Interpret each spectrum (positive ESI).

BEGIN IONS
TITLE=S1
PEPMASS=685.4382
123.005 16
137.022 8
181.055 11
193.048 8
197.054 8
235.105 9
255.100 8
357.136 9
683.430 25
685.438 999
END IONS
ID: Composition C42H63NaO4P+; not identified further. This ion alone may not settle the call. Retention time: 7.9 min.

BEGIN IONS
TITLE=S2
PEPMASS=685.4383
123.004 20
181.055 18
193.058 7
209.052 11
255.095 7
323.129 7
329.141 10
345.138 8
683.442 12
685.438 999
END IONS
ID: Composition C42H63NaO4P+; not identified further. This ion alone may not settle the call. Retention time: 7.9 min.

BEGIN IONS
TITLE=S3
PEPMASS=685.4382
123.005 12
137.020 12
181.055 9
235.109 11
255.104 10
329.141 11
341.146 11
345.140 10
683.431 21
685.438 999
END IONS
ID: Best ion formula, uncertain: C42H63NaO4P+. This ion alone may not settle the call. Retention time: 8.0 min.

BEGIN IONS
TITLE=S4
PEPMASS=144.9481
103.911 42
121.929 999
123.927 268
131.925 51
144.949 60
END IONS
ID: Likely inorganic or metal-containing ion. Retention time: 8.0 min.

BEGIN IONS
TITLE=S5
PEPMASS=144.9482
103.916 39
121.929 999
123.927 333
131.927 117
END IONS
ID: Likely inorganic or metal-containing ion. Retention time: 8.0 min.

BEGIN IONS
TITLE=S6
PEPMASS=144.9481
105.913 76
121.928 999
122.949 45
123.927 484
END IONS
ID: Likely inorganic or metal-containing ion. Retention time: 8.1 min.

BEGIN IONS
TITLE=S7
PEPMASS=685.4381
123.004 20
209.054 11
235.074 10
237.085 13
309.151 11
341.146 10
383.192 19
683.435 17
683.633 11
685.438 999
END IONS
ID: Composition C42H63NaO4P+; not identified further. This ion alone may not settle the call. Retention time: 8.5 min.

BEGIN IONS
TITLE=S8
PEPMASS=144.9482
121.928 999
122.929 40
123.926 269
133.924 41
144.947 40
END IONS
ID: Likely inorganic or metal-containing ion. This scan alone may not settle the call. Retention time: 8.7 min.

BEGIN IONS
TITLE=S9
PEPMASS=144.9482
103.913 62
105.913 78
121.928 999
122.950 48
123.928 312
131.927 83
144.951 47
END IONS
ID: Likely inorganic or metal-containing ion. Retention time: 8.7 min.

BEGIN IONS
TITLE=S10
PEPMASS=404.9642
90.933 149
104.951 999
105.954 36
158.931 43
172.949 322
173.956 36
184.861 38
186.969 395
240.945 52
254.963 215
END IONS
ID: Likely inorganic or metal-containing ion. Retention time: 8.9 min.

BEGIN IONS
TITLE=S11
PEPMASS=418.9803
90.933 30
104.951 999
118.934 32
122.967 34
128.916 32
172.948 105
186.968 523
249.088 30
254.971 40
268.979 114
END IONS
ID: Likely inorganic or metal-containing ion. Retention time: 8.9 min.

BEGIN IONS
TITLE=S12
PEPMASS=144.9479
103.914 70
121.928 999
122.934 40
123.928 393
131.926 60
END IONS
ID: Likely inorganic or metal-containing ion. Retention time: 8.9 min.

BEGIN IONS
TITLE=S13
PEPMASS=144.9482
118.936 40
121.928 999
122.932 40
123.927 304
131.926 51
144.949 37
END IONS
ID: Likely inorganic or metal-containing ion. Retention time: 9.0 min.

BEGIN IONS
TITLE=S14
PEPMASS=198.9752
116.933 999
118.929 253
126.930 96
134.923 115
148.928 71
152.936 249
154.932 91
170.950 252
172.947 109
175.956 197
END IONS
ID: Likely inorganic or metal-containing ion. Retention time: 9.0 min.

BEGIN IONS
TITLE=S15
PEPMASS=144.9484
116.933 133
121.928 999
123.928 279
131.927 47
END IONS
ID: Likely inorganic or metal-containing ion. Retention time: 9.0 min.

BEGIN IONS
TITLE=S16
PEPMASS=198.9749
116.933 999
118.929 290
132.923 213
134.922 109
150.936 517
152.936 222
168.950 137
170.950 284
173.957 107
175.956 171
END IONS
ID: Likely inorganic or metal-containing ion. Retention time: 9.0 min.

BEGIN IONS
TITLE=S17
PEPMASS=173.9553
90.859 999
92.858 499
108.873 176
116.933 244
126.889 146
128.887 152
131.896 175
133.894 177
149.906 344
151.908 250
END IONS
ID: Likely inorganic or metal-containing ion. Retention time: 9.1 min.

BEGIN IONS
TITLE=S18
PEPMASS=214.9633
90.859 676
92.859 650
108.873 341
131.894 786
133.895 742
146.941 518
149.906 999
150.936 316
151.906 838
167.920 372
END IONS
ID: Likely inorganic or metal-containing ion. Retention time: 9.1 min.

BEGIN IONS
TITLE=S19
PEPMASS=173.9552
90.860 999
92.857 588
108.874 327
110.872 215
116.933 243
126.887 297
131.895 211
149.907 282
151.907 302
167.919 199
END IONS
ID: Likely inorganic or metal-containing ion. Retention time: 9.1 min.

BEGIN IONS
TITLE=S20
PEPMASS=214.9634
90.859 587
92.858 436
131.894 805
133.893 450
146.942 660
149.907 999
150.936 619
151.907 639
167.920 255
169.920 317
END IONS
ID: Likely inorganic or metal-containing ion. Retention time: 9.1 min.

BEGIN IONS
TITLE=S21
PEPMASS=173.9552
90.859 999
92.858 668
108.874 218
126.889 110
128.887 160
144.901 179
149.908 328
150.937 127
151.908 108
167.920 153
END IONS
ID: Likely inorganic or metal-containing ion. Retention time: 9.1 min.

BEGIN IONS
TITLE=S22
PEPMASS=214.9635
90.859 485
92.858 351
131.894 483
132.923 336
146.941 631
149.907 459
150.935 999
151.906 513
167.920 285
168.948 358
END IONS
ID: Likely inorganic or metal-containing ion. Retention time: 9.1 min.

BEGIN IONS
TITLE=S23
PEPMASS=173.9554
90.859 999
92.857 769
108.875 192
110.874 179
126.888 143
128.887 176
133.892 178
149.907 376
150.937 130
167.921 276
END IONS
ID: Likely inorganic or metal-containing ion. Retention time: 9.1 min.

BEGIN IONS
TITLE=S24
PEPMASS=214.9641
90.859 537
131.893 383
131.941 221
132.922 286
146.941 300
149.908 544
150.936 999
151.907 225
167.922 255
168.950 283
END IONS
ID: Likely inorganic or metal-containing ion. Retention time: 9.2 min.

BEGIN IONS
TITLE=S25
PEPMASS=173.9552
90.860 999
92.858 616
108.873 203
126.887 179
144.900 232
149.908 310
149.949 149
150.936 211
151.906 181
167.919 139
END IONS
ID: Likely inorganic or metal-containing ion. Retention time: 9.2 min.

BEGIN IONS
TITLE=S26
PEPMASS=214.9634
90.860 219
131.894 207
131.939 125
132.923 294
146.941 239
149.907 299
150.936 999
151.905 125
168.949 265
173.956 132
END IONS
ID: Likely inorganic or metal-containing ion. Retention time: 9.2 min.

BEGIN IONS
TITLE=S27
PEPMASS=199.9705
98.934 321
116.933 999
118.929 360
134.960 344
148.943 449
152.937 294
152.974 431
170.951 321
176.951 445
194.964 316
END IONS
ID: Likely inorganic or metal-containing ion. Retention time: 9.2 min.

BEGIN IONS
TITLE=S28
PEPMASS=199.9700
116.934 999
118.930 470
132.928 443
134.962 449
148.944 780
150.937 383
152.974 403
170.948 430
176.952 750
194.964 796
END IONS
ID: Likely inorganic or metal-containing ion. Retention time: 9.2 min.

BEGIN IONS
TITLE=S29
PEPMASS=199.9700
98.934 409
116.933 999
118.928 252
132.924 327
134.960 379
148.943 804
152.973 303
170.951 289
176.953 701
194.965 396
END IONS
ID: Likely inorganic or metal-containing ion. Retention time: 9.3 min.

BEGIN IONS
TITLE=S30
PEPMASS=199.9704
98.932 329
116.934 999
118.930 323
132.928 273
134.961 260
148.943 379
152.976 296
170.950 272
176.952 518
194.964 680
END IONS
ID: Likely inorganic or metal-containing ion. Retention time: 9.3 min.

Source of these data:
MS platform: impact HD
Sample: run type: pooled QC
Title: Pseudo-nitzschia multistriata
